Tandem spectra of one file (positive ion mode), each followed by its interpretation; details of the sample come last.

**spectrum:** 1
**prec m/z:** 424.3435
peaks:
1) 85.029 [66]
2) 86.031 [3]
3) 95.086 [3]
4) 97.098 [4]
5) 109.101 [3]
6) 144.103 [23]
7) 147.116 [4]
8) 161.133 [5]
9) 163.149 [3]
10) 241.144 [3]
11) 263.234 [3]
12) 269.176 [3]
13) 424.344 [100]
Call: Ion formula C25H46NO4+; adduct and structure open. Class: Fatty Acyls. Estimated probability 1.00. Retention time: 394 s.
Peak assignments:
- 85.029 = C4H5O2+
- 95.086 = C7H11+
- 109.101 = C8H13+
- 144.103 = C7H14NO2+
- 161.133 = C12H17+
- 163.149 = C12H19+
- 241.144 = C13H21O4+
- 269.176 = C15H25O4+
- 424.344 = precursor

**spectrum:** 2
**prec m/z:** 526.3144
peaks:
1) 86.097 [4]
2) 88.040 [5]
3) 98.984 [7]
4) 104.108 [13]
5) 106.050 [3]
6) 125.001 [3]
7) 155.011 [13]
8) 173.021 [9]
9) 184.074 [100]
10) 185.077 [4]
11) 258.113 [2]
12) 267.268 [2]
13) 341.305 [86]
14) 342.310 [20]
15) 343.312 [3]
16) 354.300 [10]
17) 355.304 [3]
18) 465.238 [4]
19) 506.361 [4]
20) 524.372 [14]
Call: Tentatively the lipid LPS 18:0 (C24H48NO9P, [M+H]+). Estimated probability 0.58. Retention time: 419 s.
Peak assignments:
- 88.040 = C3H6NO2+
- 98.984 = H4O4P+
- 104.108 = C5H14NO+
- 155.011 = C3H8O5P+
- 173.021 = C3H10O6P+
- 184.074 = C5H15NO4P+
- 341.305 = C21H41O3+
- 354.300 = C21H40NO3+

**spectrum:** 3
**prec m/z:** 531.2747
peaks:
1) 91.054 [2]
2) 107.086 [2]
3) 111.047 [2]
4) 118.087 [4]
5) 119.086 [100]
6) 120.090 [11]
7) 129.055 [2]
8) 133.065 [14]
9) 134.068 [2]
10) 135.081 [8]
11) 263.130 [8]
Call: Low-mass fragments fit 119.086 C9H11+. Formula candidates: C25H43N2O8S+ (score 0.10, explains 94%). Retention time: 346 s.

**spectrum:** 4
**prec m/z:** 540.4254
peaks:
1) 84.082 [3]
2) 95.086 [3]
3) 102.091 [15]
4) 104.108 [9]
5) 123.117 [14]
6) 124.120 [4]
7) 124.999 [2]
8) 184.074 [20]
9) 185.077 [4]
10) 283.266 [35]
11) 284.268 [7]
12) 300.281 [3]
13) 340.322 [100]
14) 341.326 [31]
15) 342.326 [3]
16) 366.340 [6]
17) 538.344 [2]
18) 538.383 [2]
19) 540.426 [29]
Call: Likely formula C31H57NO6 ([M+H]+, ion C31H58NO6+). Class: Fatty Acyls. This scan alone may not settle the call. Estimated probability 0.76. Retention time: 440 s.
Peak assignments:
- 102.091 = C5H12NO+
- 104.108 = C5H14NO+
- 123.117 = C9H15+
- 184.074 = C9H12O4+•
- 340.322 = C21H42NO2+
- 366.340 = C23H44NO2+
- 540.426 = precursor
Chance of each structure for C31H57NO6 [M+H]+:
- CCCCCCCCCCCCCCCC(=O)OCCN1C(C)(C)CC(OC(=O)CCC(=O)O)CC1(C)C (in silico) (0.18)
- none of these (0.82)

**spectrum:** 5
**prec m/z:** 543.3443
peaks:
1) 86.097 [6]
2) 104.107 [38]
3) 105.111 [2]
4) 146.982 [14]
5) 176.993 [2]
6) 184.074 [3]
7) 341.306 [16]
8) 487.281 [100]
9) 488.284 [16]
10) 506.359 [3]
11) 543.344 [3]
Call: Likely the lipid LPS 18:0 (C24H48NO9P, [M+NH4]+). This ion alone may not settle the call. Estimated probability 0.76. Retention time: 425 s.
Peak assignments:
- 86.097 = C5H12N+
- 104.107 = C5H14NO+
- 341.306 = C21H41O3+
- 487.281 = C20H44N2O9P+ loss of C4H8
- 543.344 = precursor

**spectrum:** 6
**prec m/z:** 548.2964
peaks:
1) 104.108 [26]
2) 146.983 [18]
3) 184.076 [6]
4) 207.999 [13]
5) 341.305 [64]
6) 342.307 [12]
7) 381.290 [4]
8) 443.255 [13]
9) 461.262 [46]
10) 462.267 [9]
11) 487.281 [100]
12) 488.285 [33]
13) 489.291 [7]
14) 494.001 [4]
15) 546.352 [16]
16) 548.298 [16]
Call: Tentatively the lipid LPS 18:0 (C24H48NO9P, [M+Na]+). Estimated probability 0.63. Retention time: 420 s.
Peak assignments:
- 104.108 = C5H14NO+
- 146.983 = C2H5NaO4P+
- 184.076 = C12H10NO+
- 207.999 = C3H8NNaO6P+
- 341.305 = C21H41O3+
- 487.281 = C23H45NaO7P+ loss of CH3NO2
- 548.298 = precursor

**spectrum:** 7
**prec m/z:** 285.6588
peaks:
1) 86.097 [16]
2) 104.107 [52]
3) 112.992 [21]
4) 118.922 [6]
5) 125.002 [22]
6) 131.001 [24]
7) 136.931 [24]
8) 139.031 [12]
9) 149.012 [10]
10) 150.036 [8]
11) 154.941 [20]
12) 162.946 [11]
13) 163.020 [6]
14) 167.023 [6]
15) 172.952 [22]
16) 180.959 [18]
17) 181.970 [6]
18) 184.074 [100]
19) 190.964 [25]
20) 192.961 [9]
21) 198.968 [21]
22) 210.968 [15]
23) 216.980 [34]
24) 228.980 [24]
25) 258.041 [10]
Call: Likely inorganic or metal-containing ion. This scan alone may not settle the call. Estimated probability 0.73. Retention time: 385 s.

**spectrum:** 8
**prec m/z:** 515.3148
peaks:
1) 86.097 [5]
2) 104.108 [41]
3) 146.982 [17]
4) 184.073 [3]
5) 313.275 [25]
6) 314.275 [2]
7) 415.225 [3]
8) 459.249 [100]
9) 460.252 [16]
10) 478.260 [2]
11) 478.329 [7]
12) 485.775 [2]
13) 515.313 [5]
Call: Low-mass fragments fit 104.108 C5H14NO+, 86.097 C5H12N+. Retention time: 386 s.

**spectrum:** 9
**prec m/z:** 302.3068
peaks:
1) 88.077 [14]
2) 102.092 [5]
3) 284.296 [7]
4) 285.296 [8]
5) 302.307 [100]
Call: Ion formula C18H40NO2+; adduct and structure open. Estimated probability 1.00. Retention time: 352 s.
Peak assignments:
- 88.077 = C4H10NO+
- 102.092 = C5H12NO+
- 284.296 = C18H38NO+ loss of H2O
- 302.307 = precursor
Chance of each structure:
- stearic acid, CCCCCCCCCCCCCCCCCC(=O)O as [M+NH4]+ (0.30)
- 2,2'-(Tetradecylimino)diethanol, CCCCCCCCCCCCCCN(CCO)CCO as [M+H]+ (0.06)
- none of these (0.64)

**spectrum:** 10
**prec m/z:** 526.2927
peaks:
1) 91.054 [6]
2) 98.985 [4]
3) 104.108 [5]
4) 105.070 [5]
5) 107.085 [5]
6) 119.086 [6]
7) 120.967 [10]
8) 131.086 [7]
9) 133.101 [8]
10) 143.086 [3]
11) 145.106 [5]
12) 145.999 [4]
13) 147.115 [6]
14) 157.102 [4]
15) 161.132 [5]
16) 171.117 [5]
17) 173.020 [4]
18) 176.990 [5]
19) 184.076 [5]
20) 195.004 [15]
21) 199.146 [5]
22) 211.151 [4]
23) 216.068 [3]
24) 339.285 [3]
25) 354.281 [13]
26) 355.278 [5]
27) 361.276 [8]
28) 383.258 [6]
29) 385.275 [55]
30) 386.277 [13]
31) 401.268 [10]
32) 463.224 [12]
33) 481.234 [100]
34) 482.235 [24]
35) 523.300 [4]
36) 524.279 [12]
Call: Ion formula probably C27H45NO7P+. Retention time: 372 s.

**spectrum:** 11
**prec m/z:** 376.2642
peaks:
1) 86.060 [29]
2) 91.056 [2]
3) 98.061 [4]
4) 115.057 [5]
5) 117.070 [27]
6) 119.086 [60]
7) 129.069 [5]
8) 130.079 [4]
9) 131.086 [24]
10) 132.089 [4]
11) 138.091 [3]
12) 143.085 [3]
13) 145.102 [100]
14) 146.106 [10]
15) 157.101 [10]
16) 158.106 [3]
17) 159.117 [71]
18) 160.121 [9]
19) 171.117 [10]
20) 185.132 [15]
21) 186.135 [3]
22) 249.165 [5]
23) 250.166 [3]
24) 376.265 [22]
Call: Likely formula C26H33NO ([M+H]+, ion C26H34NO+). Estimated probability 0.88. Retention time: 447 s.
Peak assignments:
- 86.060 = C4H8NO+
- 117.070 = C9H9+
- 119.086 = C9H11+
- 131.086 = C10H11+
- 145.102 = C11H13+
- 157.101 = C12H13+
- 159.117 = C12H15+
- 171.117 = C13H15+
- 249.165 = C19H21+
- 376.265 = precursor

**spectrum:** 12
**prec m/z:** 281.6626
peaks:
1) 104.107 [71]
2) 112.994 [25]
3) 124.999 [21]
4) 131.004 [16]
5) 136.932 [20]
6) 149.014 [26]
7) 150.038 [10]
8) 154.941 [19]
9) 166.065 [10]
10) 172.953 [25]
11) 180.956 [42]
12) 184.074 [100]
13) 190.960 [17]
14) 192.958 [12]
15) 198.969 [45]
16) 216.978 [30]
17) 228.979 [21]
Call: Likely inorganic or metal-containing ion. This scan alone may not settle the call. Estimated probability 0.51. Retention time: 425 s.

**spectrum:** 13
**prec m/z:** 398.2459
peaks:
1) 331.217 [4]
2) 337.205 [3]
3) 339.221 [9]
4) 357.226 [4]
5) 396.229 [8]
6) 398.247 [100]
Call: Ion formula C26H33NNaO+; adduct and structure open. This ion alone may not settle the call. Retention time: 447 s.

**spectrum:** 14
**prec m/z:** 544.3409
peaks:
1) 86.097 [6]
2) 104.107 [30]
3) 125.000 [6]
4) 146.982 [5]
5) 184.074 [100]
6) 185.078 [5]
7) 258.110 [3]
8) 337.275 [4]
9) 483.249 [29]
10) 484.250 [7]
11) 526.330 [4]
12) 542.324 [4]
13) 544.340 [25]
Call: Likely the lipid LPC 20:4 (C28H50NO7P, [M+H]+). Estimated probability 0.73. Retention time: 374 s.
Peak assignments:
- 86.097 = C5H12N+
- 104.107 = C5H14NO+
- 125.000 = C2H6O4P+
- 184.074 = C5H15NO4P+
- 526.330 = C28H49NO6P+ loss of H2O
- 544.340 = precursor

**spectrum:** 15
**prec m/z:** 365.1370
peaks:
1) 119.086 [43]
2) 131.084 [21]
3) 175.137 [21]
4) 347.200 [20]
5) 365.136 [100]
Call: Ion formula probably C20H22NaO5+. Estimated probability 0.80. Retention time: 402 s.
Peak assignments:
- 119.086 = C9H11+
- 365.136 = precursor
Chance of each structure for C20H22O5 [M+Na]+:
- COc1cc(C=CC(=O)OCCc2ccccc2C)cc(OC)c1O (0.11)
- none of these (0.89)

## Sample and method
Source: Mus musculus
MS platform: impact
Preparation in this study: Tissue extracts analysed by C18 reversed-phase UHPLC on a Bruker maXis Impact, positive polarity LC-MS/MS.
Run details: material: cervix; treatment: Candida colonization; method: C18 RP-UHPLC positive maXis Impact
Keywords: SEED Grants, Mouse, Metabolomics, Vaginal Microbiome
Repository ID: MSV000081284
